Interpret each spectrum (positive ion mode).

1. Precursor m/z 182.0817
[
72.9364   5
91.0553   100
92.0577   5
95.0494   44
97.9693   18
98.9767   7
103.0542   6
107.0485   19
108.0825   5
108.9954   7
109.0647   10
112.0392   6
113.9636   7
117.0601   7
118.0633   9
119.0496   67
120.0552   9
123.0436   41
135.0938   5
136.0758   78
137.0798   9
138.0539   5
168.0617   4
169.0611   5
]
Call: Losses from the precursor: CH2O2 to 136.0758, C2H5NO2 to 107.0485. Peaks explained: 136.0758 C8H10NO+, 123.0436 C7H7O2+, 119.0496 C8H7O+, 95.0494 C6H7O+. [M+H]+ of C9H11NO3, probably Tyrosine, NC(Cc1ccc(O)cc1)C(=O)O. Likely class: Carboxylic acids and derivatives. It comes off at 21 s.
Structure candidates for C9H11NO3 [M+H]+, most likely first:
  Tyrosine, NC(Cc1ccc(O)cc1)C(=O)O: 0.86
  other: 0.14

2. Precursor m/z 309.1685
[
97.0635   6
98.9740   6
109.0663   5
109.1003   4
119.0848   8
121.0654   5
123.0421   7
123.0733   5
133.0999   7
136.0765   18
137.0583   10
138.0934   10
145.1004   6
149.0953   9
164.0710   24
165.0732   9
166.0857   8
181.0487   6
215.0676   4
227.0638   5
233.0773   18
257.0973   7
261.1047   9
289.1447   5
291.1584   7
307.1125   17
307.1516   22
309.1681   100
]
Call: Losses from the precursor: H2O to 291.1584. By mass alone: 145.1004 C11H13+, 119.0848 C9H11+, 109.1003 C8H13+. It comes off at 239 s.

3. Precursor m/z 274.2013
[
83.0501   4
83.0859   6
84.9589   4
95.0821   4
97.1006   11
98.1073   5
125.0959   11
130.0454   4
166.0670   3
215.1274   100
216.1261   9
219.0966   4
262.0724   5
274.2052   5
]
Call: Losses from the precursor: C3H9N to 215.1274. Candidate ion formulas, none certain: C14H28NO4+ (50% of fragment height). Under C14H28NO4+: main product ions: 215.1274 C11H19O4+, 125.0959 C8H13O+, 97.1006 C7H13+. It comes off at 218 s.

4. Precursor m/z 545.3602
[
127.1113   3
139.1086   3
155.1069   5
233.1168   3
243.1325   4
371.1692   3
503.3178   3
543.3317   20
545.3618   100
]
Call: By mass alone: 155.1069 C9H15O2+, 127.1113 C8H15O+. It comes off at 414 s.

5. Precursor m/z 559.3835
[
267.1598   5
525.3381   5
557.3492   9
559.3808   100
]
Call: Likely formula C28H56O9 ([M+Na]+, ion C28H56NaO9+). This ion alone may not settle the call. It comes off at 495 s.

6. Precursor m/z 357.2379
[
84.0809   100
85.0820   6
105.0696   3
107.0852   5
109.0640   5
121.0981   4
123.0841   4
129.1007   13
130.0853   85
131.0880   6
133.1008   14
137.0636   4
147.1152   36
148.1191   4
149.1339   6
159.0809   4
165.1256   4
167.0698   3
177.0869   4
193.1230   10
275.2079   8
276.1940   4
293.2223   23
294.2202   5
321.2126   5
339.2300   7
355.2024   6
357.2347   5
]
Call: Losses from the precursor: CH2O2 + H2O to 293.2223. By mass alone: 133.1008 C10H13+, 107.0852 C8H11+, 84.0809 C5H10N+. It comes off at 284 s.

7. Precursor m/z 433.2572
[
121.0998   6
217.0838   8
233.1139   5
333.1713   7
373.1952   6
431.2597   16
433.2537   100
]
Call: Tentative composition C23H38NaO6+. This scan alone may not settle the call. It comes off at 360 s.

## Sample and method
Organism: Homo sapiens
MS platform: maXis
Study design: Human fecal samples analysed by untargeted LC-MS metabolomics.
Preparation in this study: C18 reversed-phase UPLC coupled to Bruker Daltonics maXis Impact QTOF mass spectrometer.
Method: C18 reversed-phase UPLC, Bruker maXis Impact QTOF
Material: feces
Dataset: ONR - Human- QTOF
MassIVE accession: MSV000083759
